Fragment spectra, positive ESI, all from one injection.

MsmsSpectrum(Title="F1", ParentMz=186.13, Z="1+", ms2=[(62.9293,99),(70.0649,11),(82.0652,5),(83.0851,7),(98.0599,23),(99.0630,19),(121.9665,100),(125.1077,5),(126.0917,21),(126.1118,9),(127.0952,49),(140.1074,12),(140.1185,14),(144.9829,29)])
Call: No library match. Formula: undetermined. Low-mass fragments fit 83.0851 C6H11+, 70.0649 C4H8N+. Retention 5.7 min.

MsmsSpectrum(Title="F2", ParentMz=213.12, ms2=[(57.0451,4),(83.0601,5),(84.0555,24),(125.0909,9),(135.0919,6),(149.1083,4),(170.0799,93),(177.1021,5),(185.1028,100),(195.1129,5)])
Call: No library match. Formula: undetermined. Retention 5.7 min.

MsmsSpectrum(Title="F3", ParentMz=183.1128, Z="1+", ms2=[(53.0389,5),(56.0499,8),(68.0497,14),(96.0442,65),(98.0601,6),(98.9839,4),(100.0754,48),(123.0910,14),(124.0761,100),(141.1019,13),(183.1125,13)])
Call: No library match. Formula: undetermined. Low-mass fragments fit 141.1019 C7H13N2O+, 124.0761 C7H10NO+, 100.0754 C5H10NO+, 98.0601 C5H8NO+, 96.0442 C5H6NO+, 68.0497 C4H6N+, 56.0499 C3H6N+, 53.0389 C4H5+. Retention 5.8 min.

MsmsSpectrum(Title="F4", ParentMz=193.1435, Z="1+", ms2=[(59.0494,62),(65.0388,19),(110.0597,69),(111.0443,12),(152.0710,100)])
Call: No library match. Formula: undetermined. Low-mass fragments fit 59.0494 C3H7O+. Retention 5.9 min.

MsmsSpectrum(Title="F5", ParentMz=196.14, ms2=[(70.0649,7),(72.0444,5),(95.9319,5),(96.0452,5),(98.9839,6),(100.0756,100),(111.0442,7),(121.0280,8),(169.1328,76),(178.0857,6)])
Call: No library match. Formula: undetermined. Low-mass fragments fit 100.0756 C5H10NO+, 70.0649 C4H8N+. Retention 5.9 min.

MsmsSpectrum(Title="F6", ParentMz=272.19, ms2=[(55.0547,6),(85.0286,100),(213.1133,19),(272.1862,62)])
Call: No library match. Formula: undetermined. Low-mass fragments fit 55.0547 C4H7+. Retention 6.0 min.

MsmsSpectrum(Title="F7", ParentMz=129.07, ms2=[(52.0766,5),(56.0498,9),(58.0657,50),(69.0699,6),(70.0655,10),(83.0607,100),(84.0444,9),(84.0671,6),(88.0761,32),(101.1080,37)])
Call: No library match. Formula: undetermined. Retention 6.0 min.

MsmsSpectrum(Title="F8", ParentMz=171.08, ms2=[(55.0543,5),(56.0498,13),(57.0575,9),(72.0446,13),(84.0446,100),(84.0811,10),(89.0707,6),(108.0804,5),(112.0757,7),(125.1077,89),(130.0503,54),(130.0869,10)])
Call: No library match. Formula: undetermined. Low-mass fragments fit 108.0804 C7H10N+, 55.0543 C4H7+. Retention 6.1 min.

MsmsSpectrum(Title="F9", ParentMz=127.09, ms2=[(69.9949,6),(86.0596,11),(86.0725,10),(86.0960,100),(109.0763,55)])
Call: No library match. Formula: undetermined. Retention 6.1 min.

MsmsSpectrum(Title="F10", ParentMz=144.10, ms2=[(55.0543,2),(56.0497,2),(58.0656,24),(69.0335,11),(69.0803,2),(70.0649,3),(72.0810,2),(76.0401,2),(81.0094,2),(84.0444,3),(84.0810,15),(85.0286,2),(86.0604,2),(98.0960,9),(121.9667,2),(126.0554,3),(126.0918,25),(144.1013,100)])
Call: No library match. Formula: undetermined. Low-mass fragments fit 98.0960 C6H12N+, 86.0604 C4H8NO+, 84.0444 C4H6NO+, 72.0810 C4H10N+, 70.0649 C4H8N+, 69.0335 C4H5O+, 55.0543 C4H7+. Retention 6.1 min.

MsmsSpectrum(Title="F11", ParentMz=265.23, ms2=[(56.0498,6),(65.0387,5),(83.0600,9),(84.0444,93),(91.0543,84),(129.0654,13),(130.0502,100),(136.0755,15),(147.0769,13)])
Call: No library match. Formula: undetermined. Low-mass fragments fit 65.0387 C5H5+, 56.0498 C3H6N+. Retention 6.1 min.

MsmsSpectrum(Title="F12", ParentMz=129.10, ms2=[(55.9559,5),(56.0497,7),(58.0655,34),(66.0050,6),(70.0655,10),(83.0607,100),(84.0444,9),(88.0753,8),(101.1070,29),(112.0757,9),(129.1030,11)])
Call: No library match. Formula: undetermined. Low-mass fragments fit 101.1070 C5H13N2+, 88.0753 C4H10NO+, 83.0607 C4H7N2+. Retention 6.2 min.

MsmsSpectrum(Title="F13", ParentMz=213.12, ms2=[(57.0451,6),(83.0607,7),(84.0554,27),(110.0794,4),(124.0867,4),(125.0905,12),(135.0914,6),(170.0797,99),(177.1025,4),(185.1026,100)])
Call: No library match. Formula: undetermined. Low-mass fragments fit 57.0451 C2H5N2+. Retention 6.2 min.

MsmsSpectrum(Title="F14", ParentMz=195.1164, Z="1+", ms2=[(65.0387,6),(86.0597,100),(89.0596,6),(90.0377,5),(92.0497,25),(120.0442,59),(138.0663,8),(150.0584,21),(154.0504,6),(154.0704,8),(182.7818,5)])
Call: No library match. Formula: undetermined. Low-mass fragments fit 89.0596 C4H9O2+, 65.0387 C5H5+. Retention 6.2 min.

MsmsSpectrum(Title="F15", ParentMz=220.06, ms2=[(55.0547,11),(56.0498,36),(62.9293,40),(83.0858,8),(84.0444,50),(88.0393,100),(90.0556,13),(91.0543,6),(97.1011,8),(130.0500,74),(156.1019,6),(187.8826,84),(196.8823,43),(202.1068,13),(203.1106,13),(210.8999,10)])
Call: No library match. Formula: undetermined. Low-mass fragments fit 130.0500 C5H8NO3+, 91.0543 C7H7+, 88.0393 C3H6NO2+, 84.0444 C4H6NO+, 56.0498 C3H6N+, 55.0547 C4H7+. Commonly read as 84.0444 (glutamate or glutamine fragment), though other structures fit. Retention 6.2 min.

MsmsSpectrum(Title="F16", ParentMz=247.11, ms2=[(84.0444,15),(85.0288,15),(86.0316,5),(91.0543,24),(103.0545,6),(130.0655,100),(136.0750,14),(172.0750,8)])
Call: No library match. Formula: undetermined. Low-mass fragments fit 130.0655 C9H8N+, 103.0545 C8H7+, 91.0543 C7H7+, 85.0288 C4H5O2+, 84.0444 C4H6NO+. Commonly read as 130.0655 (indole methylene), 91.0543 (benzyl or tropylium), though other structures fit. Retention 6.3 min.

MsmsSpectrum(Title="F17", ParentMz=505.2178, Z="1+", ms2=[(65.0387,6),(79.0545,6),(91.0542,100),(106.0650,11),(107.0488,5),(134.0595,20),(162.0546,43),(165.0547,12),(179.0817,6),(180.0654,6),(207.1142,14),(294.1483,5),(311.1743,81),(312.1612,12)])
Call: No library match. Formula: undetermined. Low-mass fragments fit 106.0650 C7H8N+, 91.0542 C7H7+, 79.0545 C6H7+, 65.0387 C5H5+. Commonly read as 91.0542 (benzyl or tropylium), though other structures fit. Retention 6.3 min.

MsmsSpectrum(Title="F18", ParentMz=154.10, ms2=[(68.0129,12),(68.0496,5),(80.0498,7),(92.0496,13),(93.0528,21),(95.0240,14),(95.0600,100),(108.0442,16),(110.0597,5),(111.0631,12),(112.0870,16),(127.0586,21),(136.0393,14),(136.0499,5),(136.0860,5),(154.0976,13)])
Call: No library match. Formula: undetermined. Retention 6.5 min.

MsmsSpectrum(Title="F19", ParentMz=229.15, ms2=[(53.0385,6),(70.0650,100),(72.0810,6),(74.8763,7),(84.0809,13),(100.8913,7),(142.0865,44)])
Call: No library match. Formula: undetermined. Low-mass fragments fit 84.0809 C5H10N+, 72.0810 C4H10N+, 70.0650 C4H8N+. Commonly read as 70.0650 (proline immonium), though other structures fit. Retention 6.6 min.

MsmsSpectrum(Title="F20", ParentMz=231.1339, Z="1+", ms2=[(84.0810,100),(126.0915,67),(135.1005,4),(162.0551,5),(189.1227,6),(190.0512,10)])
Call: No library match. Formula: undetermined. Low-mass fragments fit 126.0915 C7H12NO+, 84.0810 C5H10N+. Commonly read as 84.0810 (lysine or pipecolate immonium), though other structures fit. Retention 6.7 min.

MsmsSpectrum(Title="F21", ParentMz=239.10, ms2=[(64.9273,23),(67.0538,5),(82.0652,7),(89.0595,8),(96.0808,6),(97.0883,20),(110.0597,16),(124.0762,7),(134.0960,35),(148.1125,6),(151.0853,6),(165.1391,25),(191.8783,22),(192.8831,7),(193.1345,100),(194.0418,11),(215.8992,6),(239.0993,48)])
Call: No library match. Formula: undetermined. Low-mass fragments fit 124.0762 C7H10NO+, 110.0597 C6H8NO+, 96.0808 C6H10N+, 89.0595 C4H9O2+, 82.0652 C5H8N+, 67.0538 C5H7+. Retention 6.7 min.

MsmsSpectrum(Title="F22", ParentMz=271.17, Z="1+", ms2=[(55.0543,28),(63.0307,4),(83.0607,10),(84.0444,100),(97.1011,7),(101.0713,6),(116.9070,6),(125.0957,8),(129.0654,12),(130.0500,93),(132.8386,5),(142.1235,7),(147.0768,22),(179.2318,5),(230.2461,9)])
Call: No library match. Formula: undetermined. Low-mass fragments fit 125.0957 C8H13O+, 97.1011 C7H13+, 83.0607 C4H7N2+, 55.0543 C4H7+. Retention 6.8 min.

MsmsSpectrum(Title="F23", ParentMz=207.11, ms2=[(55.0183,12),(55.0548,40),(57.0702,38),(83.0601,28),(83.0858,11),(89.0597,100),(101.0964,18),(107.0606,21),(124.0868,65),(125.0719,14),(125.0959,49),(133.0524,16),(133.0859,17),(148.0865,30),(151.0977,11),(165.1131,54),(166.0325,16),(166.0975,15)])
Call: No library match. Formula: undetermined. Low-mass fragments fit 166.0975 C8H12N3O+, 165.1131 C8H13N4+, 151.0977 C7H11N4+, 148.0865 C8H10N3+, 133.0859 C6H13O3+, 125.0959 C8H13O+, 101.0964 C6H13O+, 89.0597 C4H9O2+, 83.0858 C6H11+, 83.0601 C4H7N2+, 57.0702 C4H9+, 55.0548 C4H7+, 55.0183 C3H3O+. Commonly read as 133.0859 (polyethylene glycol unit), 89.0597 (polyethylene glycol unit), though other structures fit. Retention 7.0 min.

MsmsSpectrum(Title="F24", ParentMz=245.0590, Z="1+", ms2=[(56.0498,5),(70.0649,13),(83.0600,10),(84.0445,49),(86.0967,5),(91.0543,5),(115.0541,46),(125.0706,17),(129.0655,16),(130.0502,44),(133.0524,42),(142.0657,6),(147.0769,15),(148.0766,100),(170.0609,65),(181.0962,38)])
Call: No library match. Formula: undetermined. Low-mass fragments fit 147.0769 C5H11N2O3+, 142.0657 C10H8N+, 130.0502 C5H8NO3+, 129.0655 C5H9N2O2+, 125.0706 C6H9N2O+, 115.0541 C9H7+, 86.0967 C5H12N+, 84.0445 C4H6NO+, 83.0600 C4H7N2+, 70.0649 C4H8N+, 56.0498 C3H6N+. Commonly read as 84.0445 (glutamate or glutamine fragment), though other structures fit. Retention 7.0 min.

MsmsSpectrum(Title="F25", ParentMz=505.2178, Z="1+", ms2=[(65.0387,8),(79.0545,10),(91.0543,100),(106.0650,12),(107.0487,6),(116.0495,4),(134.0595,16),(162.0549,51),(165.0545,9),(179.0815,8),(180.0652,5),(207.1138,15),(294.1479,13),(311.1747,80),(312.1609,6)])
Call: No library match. Formula: undetermined. Low-mass fragments fit 107.0487 C7H7O+, 106.0650 C7H8N+, 91.0543 C7H7+, 79.0545 C6H7+, 65.0387 C5H5+. Commonly read as 91.0543 (benzyl or tropylium), though other structures fit. Retention 7.1 min.

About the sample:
Source: Homo sapiens
MS platform: Q Exactive
Smoking: NonSmoker
Method: pHILIC, Q Exactive, positive mode MS/MS
Clinical group: resistant hypertension patients
Material: urine
Extract: chloroform/methanol/water (1:3:1)
Title: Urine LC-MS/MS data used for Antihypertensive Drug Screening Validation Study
